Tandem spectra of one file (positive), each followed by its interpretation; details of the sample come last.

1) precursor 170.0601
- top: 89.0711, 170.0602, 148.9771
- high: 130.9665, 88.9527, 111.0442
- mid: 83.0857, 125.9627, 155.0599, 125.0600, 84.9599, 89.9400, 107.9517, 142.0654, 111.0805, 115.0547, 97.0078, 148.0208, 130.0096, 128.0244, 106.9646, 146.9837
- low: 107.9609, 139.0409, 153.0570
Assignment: Composition C11H8NO+; not identified further. Another ion of the same compound would help confirm this. Some main peaks are unassigned, so the spectrum may be mixed. Retention time: 60 s.

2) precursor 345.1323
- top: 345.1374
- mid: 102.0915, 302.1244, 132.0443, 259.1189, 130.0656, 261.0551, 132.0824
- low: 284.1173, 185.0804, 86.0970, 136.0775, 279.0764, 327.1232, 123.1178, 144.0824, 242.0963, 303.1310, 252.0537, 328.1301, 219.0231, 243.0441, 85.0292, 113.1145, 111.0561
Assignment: Fragments with one fitting formula: 130.0656 C9H8N+, 102.0915 C5H12NO+, 86.0970 C5H12N+. No formula scored well. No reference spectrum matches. Retention time: 65 s.

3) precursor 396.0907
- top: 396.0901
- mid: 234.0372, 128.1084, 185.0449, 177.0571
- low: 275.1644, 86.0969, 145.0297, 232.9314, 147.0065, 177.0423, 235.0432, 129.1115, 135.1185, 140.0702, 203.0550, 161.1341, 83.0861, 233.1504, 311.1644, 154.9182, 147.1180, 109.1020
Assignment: Neutral losses: C6H10O5 to 234.0372. Fragment formulas: 234.0372 C9H9NNaO5+, 185.0449 C8H9O5+. Tentatively DIMBOA + O-Hex, COc1ccc2c(c1)OC(OC1OC(CO)C(O)C(O)C1O)C(=O)N2O or a related isomer (C15H19NO10, [M+Na]+). (p = 0.65). Retention time: 71 s.
Structure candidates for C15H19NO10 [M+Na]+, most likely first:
DIMBOA + O-Hex, COc1ccc2c(c1)OC(OC1OC(CO)C(O)C(O)C1O)C(=O)N2O: 0.65
COC(=O)CC(C=CC(=O)O)=C(C#N)OC1OC(CO)C(O)C(O)C1O: 0.05
something else: 0.30

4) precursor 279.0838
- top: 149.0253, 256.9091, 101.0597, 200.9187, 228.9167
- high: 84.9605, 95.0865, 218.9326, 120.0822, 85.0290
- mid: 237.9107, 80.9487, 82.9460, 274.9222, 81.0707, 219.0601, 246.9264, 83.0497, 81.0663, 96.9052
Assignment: Fragments with one fitting formula: 101.0597 C5H9O2+, 85.0290 C4H5O2+, 81.0707 C6H9+. No formula scored well. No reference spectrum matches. Retention time: 71 s.

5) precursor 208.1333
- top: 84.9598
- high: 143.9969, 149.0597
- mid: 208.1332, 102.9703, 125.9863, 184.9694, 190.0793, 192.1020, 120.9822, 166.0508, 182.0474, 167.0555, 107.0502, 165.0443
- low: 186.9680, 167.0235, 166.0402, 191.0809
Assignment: Neutral losses: C3H9N to 149.0597. Assigned ions: 192.1020 C11H14NO2+, 149.0597 C9H9O2+. Tentative composition C12H18NO2+. Some main peaks are unassigned, so the spectrum may be mixed. Retention time: 68 s.

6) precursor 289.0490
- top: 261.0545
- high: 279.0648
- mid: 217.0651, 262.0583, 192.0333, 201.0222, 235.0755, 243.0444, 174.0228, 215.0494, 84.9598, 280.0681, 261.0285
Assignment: Likely iron adduct ion: FeC12H18O3Na+. A better scan would help confirm this. (p = 0.67). Retention time: 66 s.

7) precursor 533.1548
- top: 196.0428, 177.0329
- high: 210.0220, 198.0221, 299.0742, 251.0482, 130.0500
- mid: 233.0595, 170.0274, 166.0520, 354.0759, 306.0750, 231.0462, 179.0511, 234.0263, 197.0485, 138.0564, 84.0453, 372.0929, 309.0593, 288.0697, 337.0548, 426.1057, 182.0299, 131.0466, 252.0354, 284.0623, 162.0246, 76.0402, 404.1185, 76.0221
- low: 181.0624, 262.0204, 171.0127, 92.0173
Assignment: Fragments: 299.0742 C17H15O3S+, 210.0220 C9H8NO3S+, 198.0221 C8H8NO3S+, 196.0428 C9H10NO2S+, 170.0274 C7H8NO2S+, 130.0500 C5H8NO3+. C20H29N4O11S+; most likely C20H28N4O11S as [M+H]+. No structure assigned. Likely class: Carboxylic acids and derivatives. (p = 0.81). Retention time: 68 s.

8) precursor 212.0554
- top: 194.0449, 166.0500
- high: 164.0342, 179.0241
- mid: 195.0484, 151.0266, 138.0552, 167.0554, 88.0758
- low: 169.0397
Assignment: Neutral losses: H2O to 194.0449, CH2O2 to 166.0500. Main product ions: 194.0449 C9H8NO4+, 166.0500 C8H8NO3+. Likely DIMBOA, COc1ccc2c(c1)OC(O)C(=O)N2O (C9H9NO5, [M+H]+). Likely class: Benzoxazines. (p = 0.79). Retention time: 67 s.
Structure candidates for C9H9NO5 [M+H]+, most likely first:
DIMBOA, COc1ccc2c(c1)OC(O)C(=O)N2O: 0.79
something else: 0.21

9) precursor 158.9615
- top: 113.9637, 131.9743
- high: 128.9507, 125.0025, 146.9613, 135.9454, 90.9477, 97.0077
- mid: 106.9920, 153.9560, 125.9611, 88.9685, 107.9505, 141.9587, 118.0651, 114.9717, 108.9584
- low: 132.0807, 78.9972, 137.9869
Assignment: Likely inorganic or metal-containing ion. (p = 0.80). Retention time: 69 s.

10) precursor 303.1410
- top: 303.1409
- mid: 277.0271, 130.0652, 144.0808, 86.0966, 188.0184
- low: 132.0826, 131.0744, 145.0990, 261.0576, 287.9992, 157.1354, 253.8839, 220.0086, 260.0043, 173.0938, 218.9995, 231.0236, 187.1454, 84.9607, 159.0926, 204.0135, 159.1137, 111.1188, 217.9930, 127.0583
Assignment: Fragments with one fitting formula: 144.0808 C10H10N+, 130.0652 C9H8N+, 86.0966 C5H12N+. No formula scored well. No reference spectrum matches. Retention time: 63 s.

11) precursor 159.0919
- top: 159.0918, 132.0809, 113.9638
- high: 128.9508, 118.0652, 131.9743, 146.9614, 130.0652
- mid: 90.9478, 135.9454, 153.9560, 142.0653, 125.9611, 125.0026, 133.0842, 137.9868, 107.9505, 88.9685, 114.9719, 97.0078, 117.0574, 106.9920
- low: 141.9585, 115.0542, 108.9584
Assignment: Neutral losses: NH3 to 142.0653, HCN to 132.0809. Main product ions: 132.0809 C9H10N+, 130.0652 C9H8N+, 118.0652 C8H8N+. Composition C10H11N2+; not identified further. Retention time: 64 s.

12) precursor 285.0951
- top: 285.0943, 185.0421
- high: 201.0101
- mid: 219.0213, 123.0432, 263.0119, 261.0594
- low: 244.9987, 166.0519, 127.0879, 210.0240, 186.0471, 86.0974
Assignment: Neutral losses: C6H10O5 to 123.0432. Tentative composition C11H18NaO7+. A better scan would help confirm this. (p = 0.89). Retention time: 66 s.

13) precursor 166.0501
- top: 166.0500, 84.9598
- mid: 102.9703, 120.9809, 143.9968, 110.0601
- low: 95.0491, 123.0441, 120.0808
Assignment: Composition C8H8NO3+; not identified further. May be an in-source fragment. Some main peaks are unassigned, so the spectrum may be mixed. Retention time: 65 s.

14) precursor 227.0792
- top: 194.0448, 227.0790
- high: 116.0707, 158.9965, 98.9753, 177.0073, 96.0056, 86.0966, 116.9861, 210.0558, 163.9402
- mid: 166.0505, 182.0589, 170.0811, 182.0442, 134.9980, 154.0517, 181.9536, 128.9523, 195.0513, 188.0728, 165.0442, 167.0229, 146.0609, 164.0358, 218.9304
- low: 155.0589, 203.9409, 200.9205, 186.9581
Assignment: Neutral losses: CH3NO to 182.0589. Likely Tryptophan, NC(Cc1c[nH]c2ccccc12)C(=O)O (C11H12N2O2, [M+Na]+). Likely class: Indoles and derivatives. Another ion of the same compound would help confirm this. (p = 0.78). Retention time: 66 s.

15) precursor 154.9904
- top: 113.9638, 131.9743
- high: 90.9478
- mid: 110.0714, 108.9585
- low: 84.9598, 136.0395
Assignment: Likely inorganic or metal-containing ion. (p = 0.80). Retention time: 72 s.

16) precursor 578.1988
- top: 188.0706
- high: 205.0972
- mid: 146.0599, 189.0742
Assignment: No formula scored well. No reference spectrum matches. Retention time: 62 s.

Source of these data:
Species: Zea mays with Bacillus subtilis
Acquired on: Q-Exactive
Preparation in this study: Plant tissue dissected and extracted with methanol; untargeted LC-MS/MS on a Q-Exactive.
Run details: extract: methanol; material: corn plant tissue; treatment: Bacillus subtilis inoculation
Data set: Corn-Bacillus Interaction V
